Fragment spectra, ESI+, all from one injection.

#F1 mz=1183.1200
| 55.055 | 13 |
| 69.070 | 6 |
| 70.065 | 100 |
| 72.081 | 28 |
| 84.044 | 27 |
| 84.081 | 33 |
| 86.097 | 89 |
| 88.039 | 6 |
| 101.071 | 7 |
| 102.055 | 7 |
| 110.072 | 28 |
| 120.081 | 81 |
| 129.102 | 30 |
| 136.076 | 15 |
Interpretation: By mass alone: 136.076 C8H10NO+, 129.102 C6H13N2O+, 120.081 C8H10N+, 110.072 C5H8N3+, 102.055 C4H8NO2+, 101.071 C4H9N2O+, 88.039 C3H6NO2+, 86.097 C5H12N+, 84.081 C5H10N+, 84.044 C4H6NO+, 72.081 C4H10N+, 70.065 C4H8N+, 69.070 C5H9+, 55.055 C4H7+. Often a marker: 136.076 (tyrosine immonium), 120.081 (phenylalanine immonium), 110.072 (histidine immonium); isomers are possible. Retention time: 4.7 min.

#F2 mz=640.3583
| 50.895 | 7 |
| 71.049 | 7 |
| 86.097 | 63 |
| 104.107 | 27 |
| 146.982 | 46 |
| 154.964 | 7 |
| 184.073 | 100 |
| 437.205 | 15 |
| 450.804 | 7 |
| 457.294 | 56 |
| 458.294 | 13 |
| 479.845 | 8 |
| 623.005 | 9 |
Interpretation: Best ion formula, uncertain: C31H56NNaO9P+. Another ion of the same compound would help confirm this. Retention time: 6.4 min.
Peaks:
437.205 C21H35NaO6P+
146.982 C2H5NaO4P+
104.107 C5H14NO+
86.097 C5H12N+
71.049 C4H7O+

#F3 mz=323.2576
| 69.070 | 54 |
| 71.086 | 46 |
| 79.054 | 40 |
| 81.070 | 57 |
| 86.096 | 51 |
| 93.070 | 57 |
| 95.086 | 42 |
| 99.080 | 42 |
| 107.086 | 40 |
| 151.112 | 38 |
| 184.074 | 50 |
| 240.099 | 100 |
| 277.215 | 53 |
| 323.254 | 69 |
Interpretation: Precursor loses C2H6O to 277.215. By mass alone: 151.112 C10H15O+, 107.086 C8H11+, 99.080 C6H11O+, 95.086 C7H11+, 93.070 C7H9+, 86.096 C5H12N+, 81.070 C6H9+, 79.054 C6H7+, 71.086 C5H11+, 69.070 C5H9+. Retention time: 6.7 min.

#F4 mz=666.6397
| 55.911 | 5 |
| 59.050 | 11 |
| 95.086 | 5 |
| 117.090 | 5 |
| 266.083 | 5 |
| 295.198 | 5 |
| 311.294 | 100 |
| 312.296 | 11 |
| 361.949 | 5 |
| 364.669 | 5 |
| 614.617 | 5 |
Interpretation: Candidate ion formulas, none certain: C42H84NO4+ (43% of fragment height). Assuming C42H84NO4+: fragments: 311.294 C20H39O2+, 95.086 C7H11+, 59.050 C3H7O+. Retention time: 8.5 min.

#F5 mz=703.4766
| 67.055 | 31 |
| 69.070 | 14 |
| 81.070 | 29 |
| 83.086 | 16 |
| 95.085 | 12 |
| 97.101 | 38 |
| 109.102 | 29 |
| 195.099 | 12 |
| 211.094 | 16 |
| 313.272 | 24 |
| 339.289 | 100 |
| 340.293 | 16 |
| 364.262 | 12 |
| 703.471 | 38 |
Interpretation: Best ion formula, uncertain: C39H68NaO9+. Retention time: 9.2 min.
Peaks:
703.471 precursor
364.262 C22H36O4+•
339.289 C21H39O3+
211.094 C9H16NaO4+
195.099 C9H16NaO3+
109.102 C8H13+
97.101 C7H13+
95.085 C7H11+
83.086 C6H11+
81.070 C6H9+
69.070 C5H9+
67.055 C5H7+

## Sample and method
Organism or sample type: Mus musculus
MS platform: Q Exactive
Preparation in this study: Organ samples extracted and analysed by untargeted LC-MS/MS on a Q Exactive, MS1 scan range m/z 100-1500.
Material: heart
Sex: female
Title: ABX 3D Mouse Plates 22-28
MassIVE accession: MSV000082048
